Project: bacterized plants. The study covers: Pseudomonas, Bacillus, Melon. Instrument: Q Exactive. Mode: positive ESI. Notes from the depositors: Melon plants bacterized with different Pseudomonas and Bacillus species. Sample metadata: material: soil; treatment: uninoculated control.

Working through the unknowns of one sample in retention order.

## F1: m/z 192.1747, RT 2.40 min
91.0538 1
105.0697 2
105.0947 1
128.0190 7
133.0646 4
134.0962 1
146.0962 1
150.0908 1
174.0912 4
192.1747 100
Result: Tentative composition C13H22N+. This spectrum alone may not be enough to confirm it.

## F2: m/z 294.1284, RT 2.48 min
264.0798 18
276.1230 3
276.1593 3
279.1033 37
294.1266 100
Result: Tentative formulas, best first: C22H16N+, score 0.83. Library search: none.

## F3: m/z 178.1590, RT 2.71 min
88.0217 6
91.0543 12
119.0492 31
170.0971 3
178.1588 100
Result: Tentative composition C12H20N+.

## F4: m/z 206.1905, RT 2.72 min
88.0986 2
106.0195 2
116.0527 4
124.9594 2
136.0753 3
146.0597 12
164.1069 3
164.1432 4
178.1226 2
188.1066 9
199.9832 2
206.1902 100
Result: Losses from the precursor: C3H6 to 164.1432. Fragments with one fitting formula: 164.1432 C11H18N+. Formula: undetermined. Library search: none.

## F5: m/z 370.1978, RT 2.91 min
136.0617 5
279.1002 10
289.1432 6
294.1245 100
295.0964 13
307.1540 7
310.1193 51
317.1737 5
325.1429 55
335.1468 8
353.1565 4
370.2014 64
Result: C22H28NO4+; most likely C22H28NO4 as [M]+. No structure assigned.
Ranked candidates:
18% COc1cc2ccc3c(CCN(C)C)cc(OC)c(OC)c3c2cc1OC as [M+H]+
16% N-Methylglaucine, COc1cc2c(cc1OC)-c1c(OC)c(OC)cc3c1C(C2)[N+](C)(C)CC3 as [M]+
13% O,O'-Dimethylmagnoflorine, COc1ccc2c(c1OC)-c1c(OC)c(OC)cc3c1C(C2)[N+](C)(C)CC3 as [M]+
53% other
Peak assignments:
370.2014 C22H28NO4+ (precursor)
325.1429 C20H21O4+
317.1737 C19H25O4+
310.1193 C19H18O4+•
294.1245 C19H18O3+•
289.1432 C17H21O4+

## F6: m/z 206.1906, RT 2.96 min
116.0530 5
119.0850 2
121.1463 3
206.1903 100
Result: Tentative composition C14H24N+.

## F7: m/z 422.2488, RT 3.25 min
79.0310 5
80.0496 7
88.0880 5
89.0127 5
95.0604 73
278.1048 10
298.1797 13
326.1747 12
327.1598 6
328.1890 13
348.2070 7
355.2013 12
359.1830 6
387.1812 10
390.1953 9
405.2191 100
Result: Fragments with one fitting formula: 95.0604 C5H7N2+, 80.0496 C5H6N+. Tentative formulas, best first: C22H36N3O3S+, score 0.08. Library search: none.

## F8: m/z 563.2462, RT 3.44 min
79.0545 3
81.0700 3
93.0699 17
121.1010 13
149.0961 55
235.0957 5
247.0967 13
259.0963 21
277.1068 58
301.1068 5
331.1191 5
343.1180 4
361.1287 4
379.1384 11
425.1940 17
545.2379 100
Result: Likely CC(C)Cc1cc(=O)c2c(O)cc(O)c(C3OC(CO)C(O)C(O)C3OC(=O)C3=CCC(C(C)(C)O)CC3)c2o1 (C29H38O11, [M+H]+). Likely class: Benzopyrans.
Ranked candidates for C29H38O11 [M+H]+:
71% CC(C)Cc1cc(=O)c2c(O)cc(O)c(C3OC(CO)C(O)C(O)C3OC(=O)C3=CCC(C(C)(C)O)CC3)c2o1
29% other
Peak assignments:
545.2379 C29H37O10+
425.1940 C25H29O6+
379.1384 C19H23O8+
331.1191 C18H19O6+
301.1068 C17H17O5+
277.1068 C15H17O5+
259.0963 C15H15O4+
247.0967 C14H15O4+
235.0957 C13H15O4+
149.0961 C10H13O+
93.0699 C7H9+

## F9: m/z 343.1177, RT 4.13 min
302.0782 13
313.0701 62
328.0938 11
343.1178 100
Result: Likely 6-Demethoxytangeretin, COc1ccc(-c2cc(=O)c3c(OC)cc(OC)c(OC)c3o2)cc1 or a close isomer (C19H18O6, [M+H]+).
Ranked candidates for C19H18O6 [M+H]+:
23% 6-Demethoxytangeretin, COc1ccc(-c2cc(=O)c3c(OC)cc(OC)c(OC)c3o2)cc1
8% Scutellarein tetramethyl ether, COc1ccc(-c2cc(=O)c3c(OC)c(OC)c(OC)cc3o2)cc1
69% other
Peak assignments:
343.1178 C19H19O6+ (precursor)
328.0938 C18H16O6+•
313.0701 C17H13O6+
302.0782 C16H14O6+•

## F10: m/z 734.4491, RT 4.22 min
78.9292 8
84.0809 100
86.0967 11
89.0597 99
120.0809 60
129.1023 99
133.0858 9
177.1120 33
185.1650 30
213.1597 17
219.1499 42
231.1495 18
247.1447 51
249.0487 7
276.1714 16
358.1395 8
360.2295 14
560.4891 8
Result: Fragments with one fitting formula: 120.0809 C8H10N+, 89.0597 C4H9O2+, 86.0967 C5H12N+, 84.0809 C5H10N+. Formula: undetermined. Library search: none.

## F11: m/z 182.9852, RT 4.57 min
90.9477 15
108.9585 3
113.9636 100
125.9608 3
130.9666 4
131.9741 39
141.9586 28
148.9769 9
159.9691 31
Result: Likely inorganic or metal-containing ion.

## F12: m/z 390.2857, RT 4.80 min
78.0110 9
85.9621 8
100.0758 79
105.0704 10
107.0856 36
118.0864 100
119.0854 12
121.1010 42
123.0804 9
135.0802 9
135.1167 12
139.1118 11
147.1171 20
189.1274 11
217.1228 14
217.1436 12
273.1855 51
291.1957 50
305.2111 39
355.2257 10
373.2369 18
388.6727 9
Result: Fragments with one fitting formula: 147.1171 C11H15+, 135.1167 C10H15+, 119.0854 C9H11+, 118.0864 C5H12NO2+, 107.0856 C8H11+, 105.0704 C8H9+. Tentative formulas, best first: C20H40NO6+, score 0.49. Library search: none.

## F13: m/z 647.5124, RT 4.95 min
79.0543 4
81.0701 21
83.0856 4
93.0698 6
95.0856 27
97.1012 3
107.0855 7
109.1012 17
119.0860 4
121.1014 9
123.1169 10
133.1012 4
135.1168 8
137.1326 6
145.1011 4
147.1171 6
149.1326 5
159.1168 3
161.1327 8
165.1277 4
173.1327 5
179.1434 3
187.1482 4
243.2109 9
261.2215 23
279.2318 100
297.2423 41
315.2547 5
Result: Fragments with one fitting formula: 161.1327 C12H17+, 149.1326 C11H17+, 147.1171 C11H15+, 137.1326 C10H17+, 135.1168 C10H15+, 123.1169 C9H15+, 109.1012 C8H13+, 107.0855 C8H11+, 95.0856 C7H11+, 93.0698 C7H9+, 81.0701 C6H9+. Tentative formulas, best first: C36H71O9+, score 0.22; C35H72N2O6P+, score 0.10. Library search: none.

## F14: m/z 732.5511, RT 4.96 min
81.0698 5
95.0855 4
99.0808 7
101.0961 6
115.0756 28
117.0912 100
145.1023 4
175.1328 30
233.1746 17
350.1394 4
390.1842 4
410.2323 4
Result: Likely PPG (12), CC(O)COC(C)COC(C)COC(C)COC(C)COC(C)COC(C)COC(C)COC(C)COC(C)COC(C)COC(C)CO (C36H74O13, [M+NH4]+).
Ranked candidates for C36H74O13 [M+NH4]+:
88% PPG (12), CC(O)COC(C)COC(C)COC(C)COC(C)COC(C)COC(C)COC(C)COC(C)COC(C)COC(C)COC(C)CO
12% other
Peak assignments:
233.1746 C12H25O4+
175.1328 C9H19O3+
117.0912 C6H13O2+
115.0756 C6H11O2+
101.0961 C6H13O+
99.0808 C6H11O+
95.0855 C7H11+
81.0698 C6H9+

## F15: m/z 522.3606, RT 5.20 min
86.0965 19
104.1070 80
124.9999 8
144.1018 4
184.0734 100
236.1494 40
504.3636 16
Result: Fragments with one fitting formula: 104.1070 C5H14NO+, 86.0965 C5H12N+. Formula: undetermined. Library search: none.

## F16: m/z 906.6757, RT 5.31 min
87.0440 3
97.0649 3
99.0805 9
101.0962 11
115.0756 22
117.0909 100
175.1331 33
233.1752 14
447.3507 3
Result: Likely CC(O)COC(C)COC(C)COC(C)COC(C)COC(C)COC(C)COC(C)COC(C)COC(C)COC(C)COC(C)COC(C)COC(C)COC(C)CO (C45H92O16, [M+NH4]+). Likely class: Organooxygen compounds.
Ranked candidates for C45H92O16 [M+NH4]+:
77% CC(O)COC(C)COC(C)COC(C)COC(C)COC(C)COC(C)COC(C)COC(C)COC(C)COC(C)COC(C)COC(C)COC(C)COC(C)CO
23% other
Peak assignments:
233.1752 C12H25O4+
175.1331 C9H19O3+
117.0909 C6H13O2+
115.0756 C6H11O2+
101.0962 C6H13O+
99.0805 C6H11O+
